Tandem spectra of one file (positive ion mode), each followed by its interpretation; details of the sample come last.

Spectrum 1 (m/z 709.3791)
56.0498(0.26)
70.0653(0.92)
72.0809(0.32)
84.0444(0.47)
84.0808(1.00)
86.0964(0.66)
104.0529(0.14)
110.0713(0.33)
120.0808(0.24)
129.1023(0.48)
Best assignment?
Low-mass fragments fit 129.1023 C6H13N2O+, 120.0808 C8H10N+, 110.0713 C5H8N3+, 86.0964 C5H12N+, 84.0808 C5H10N+, 84.0444 C4H6NO+, 72.0809 C4H10N+, 70.0653 C4H8N+, 56.0498 C3H6N+. Elutes at 2.5 min.

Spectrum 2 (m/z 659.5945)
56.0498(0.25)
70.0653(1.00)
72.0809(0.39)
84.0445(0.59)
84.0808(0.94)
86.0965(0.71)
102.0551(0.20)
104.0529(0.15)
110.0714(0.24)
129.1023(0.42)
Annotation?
Low-mass fragments fit 129.1023 C6H13N2O+, 110.0714 C5H8N3+, 102.0551 C4H8NO2+, 86.0965 C5H12N+, 84.0808 C5H10N+, 84.0445 C4H6NO+, 72.0809 C4H10N+, 70.0653 C4H8N+, 56.0498 C3H6N+. Tentative formulas, best first: C38H79N2O6+ (91% of fragment height). Elutes at 2.5 min.

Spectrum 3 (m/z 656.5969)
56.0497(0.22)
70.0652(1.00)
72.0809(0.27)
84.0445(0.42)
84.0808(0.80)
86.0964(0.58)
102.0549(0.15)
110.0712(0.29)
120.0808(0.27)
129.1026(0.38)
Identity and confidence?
Tentative formulas, best first: C43H78NO3+ (74% of fragment height). Assuming C43H78NO3+: fragments: 120.0808 C8H10N+, 102.0549 C4H8NO2+, 86.0964 C5H12N+, 84.0808 C5H10N+, 84.0445 C4H6NO+, 72.0809 C4H10N+, 70.0652 C4H8N+, 56.0497 C3H6N+. Elutes at 2.6 min.

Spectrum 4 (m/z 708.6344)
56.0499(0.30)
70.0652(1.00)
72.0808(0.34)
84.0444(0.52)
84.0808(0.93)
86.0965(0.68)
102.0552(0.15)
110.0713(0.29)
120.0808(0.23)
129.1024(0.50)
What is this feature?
Low-mass fragments fit 129.1024 C6H13N2O+, 120.0808 C8H10N+, 110.0713 C5H8N3+, 102.0552 C4H8NO2+, 86.0965 C5H12N+, 84.0808 C5H10N+, 84.0444 C4H6NO+, 72.0808 C4H10N+, 70.0652 C4H8N+, 56.0499 C3H6N+. Elutes at 2.6 min.

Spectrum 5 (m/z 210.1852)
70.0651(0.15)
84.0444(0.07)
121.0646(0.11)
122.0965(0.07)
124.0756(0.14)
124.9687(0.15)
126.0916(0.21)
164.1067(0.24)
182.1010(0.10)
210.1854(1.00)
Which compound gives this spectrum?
Ion formula probably C13H24NO+. Elutes at 2.8 min.

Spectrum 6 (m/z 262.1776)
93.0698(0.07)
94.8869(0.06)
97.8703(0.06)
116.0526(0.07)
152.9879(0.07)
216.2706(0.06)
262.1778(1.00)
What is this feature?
Ion formula C14H25NNaO2+; adduct and structure open. Another ion of the same compound would help confirm this. Elutes at 2.8 min.

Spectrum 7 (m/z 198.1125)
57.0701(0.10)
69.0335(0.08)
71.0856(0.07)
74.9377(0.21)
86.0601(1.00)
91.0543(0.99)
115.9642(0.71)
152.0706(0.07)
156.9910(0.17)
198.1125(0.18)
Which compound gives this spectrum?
C10H16NO3+; most likely C10H15NO3 as [M+H]+. No structure assigned. Elutes at 2.9 min.
Peak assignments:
  57.0701 C4H9+ loss of C6H7NO3
  69.0335 C4H5O+ loss of C6H11NO2
  71.0856 C5H11+ loss of C5H5NO3
  86.0601 C4H8NO+ loss of C6H8O2
  91.0543 C7H7+ loss of C3H9NO3
  152.0706 C8H10NO2+ loss of C2H6O
  198.1125 precursor

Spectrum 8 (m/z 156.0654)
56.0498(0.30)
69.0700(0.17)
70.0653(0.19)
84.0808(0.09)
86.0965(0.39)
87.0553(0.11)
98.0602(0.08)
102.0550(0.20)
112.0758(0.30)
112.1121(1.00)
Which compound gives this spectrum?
C7H10NO3+; most likely C7H9NO3 as [M+H]+. No structure assigned. Much of the strong signal is not assigned to this ion. Elutes at 3.4 min.

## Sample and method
Instrument: Q Exactive
Sample: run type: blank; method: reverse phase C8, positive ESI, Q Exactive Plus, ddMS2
Title: Mice GIMap Large-Intestine Positive
